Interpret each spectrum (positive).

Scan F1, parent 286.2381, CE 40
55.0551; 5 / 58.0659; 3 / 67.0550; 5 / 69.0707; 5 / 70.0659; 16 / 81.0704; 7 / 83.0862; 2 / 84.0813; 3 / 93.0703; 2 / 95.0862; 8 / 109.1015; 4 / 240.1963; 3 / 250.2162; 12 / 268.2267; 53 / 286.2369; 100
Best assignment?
By mass alone: 109.1015 C8H13+, 95.0862 C7H11+, 84.0813 C5H10N+, 81.0704 C6H9+, 70.0659 C4H8N+, 69.0707 C5H9+, 67.0550 C5H7+, 58.0659 C3H8N+, 55.0551 C4H7+. Eluted at 196 s.

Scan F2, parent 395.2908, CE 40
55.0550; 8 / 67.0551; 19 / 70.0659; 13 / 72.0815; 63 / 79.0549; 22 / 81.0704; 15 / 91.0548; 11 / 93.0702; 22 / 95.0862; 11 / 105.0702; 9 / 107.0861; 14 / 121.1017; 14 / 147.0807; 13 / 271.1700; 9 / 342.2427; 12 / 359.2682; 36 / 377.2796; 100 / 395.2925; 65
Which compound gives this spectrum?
Ion formula probably C22H39N2O4+. This ion alone may not settle the call. (p = 0.72). Eluted at 198 s.
Annotated peaks: 55.0550 C4H7+; 67.0551 C5H7+; 70.0659 C4H8N+; 72.0815 C4H10N+; 79.0549 C6H7+; 81.0704 C6H9+; 91.0548 C7H7+; 93.0702 C7H9+; 95.0862 C7H11+; 105.0702 C8H9+; 107.0861 C8H11+; 121.1017 C9H13+; 147.0807 C10H11O+; 342.2427 C22H32NO2+ loss of 2 H2O + NH3; 395.2925 C22H39N2O4+ (precursor)

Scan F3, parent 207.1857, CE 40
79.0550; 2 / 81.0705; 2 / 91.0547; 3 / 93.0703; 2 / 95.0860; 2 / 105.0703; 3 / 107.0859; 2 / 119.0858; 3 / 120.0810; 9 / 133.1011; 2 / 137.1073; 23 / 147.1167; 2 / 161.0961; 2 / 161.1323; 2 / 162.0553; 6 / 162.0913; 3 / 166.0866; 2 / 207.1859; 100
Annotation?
Ion formula probably C13H23N2+. The call may need more than this one scan. (p = 0.82). Eluted at 198 s.
Annotated peaks: 79.0550 C6H7+; 81.0705 C6H9+; 91.0547 C7H7+; 93.0703 C7H9+; 95.0860 C7H11+; 105.0703 C8H9+; 107.0859 C8H11+; 119.0858 C9H11+ loss of C4H12N2; 120.0810 C8H10N+ loss of C5H13N; 133.1011 C10H13+ loss of C3H10N2; 137.1073 C8H13N2+ loss of C5H10; 147.1167 C11H15+ loss of C2H8N2; 161.1323 C12H17+ loss of CH6N2; 207.1859 C13H23N2+ (precursor)

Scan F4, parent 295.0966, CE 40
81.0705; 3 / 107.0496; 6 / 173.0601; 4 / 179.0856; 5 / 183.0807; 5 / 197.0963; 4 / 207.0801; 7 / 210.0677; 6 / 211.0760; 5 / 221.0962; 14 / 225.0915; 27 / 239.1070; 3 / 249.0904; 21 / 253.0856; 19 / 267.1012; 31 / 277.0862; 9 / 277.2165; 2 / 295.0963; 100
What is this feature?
Composition C18H15O4+; not identified further. (p = 1.00). Eluted at 204 s.
Annotated peaks: 81.0705 C6H9+; 107.0496 C7H7O+; 173.0601 C11H9O2+; 179.0856 C14H11+; 183.0807 C13H11O+; 197.0963 C14H13O+ loss of C4H2O3; 210.0677 C14H10O2+•; 211.0760 C14H11O2+ loss of C4H4O2; 221.0962 C16H13O+ loss of C2H2O3; 225.0915 C15H13O2+ loss of C3H2O2; 239.1070 C16H15O2+ loss of C2O2; 277.0862 C18H13O3+ loss of H2O; 295.0963 C18H15O4+ (precursor)

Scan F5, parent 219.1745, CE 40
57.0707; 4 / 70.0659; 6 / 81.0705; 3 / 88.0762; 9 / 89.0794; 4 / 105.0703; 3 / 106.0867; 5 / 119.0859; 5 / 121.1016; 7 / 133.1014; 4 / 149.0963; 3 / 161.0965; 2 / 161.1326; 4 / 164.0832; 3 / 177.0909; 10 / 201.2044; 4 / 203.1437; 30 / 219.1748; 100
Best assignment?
By mass alone: 161.1326 C12H17+, 149.0963 C10H13O+, 133.1014 C10H13+, 121.1016 C9H13+, 119.0859 C9H11+, 105.0703 C8H9+, 81.0705 C6H9+, 57.0707 C4H9+. The spectrum may be mixed. Eluted at 204 s.

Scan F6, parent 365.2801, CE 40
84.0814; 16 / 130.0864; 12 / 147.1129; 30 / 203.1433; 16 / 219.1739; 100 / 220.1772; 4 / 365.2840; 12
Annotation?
Ion C21H37N2O3+, likely [M+H]+ of C21H36N2O3; structure open. Eluted at 204 s.

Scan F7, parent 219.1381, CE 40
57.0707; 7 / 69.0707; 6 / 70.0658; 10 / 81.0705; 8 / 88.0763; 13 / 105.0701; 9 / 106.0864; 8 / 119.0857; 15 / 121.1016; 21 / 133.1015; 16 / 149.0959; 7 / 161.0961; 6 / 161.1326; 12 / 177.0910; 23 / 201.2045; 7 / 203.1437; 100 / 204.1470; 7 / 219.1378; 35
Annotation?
Composition C14H19O2+; not identified further. The spectrum may be mixed. Eluted at 205 s.

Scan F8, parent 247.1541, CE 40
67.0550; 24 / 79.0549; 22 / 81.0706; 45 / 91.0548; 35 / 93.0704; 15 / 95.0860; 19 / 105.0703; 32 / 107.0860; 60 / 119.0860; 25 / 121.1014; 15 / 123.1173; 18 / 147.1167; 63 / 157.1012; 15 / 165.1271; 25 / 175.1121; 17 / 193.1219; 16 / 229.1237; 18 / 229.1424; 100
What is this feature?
Neutral losses: 3 H2O to 193.1219. By mass alone: 123.1173 C9H15+, 95.0860 C7H11+, 81.0706 C6H9+, 79.0549 C6H7+, 67.0550 C5H7+. Eluted at 206 s.

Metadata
Source: Mus musculus
Mass spectrometer: ABI Sciex 5600 TripleTOF
Sample metadata: treatment: ovariectomy plus saline injection; material: Feces; chromatography: Reversed phase; ACQUITY UPLC BEH C18 (100 x 2.1mm,1.7um)
Study: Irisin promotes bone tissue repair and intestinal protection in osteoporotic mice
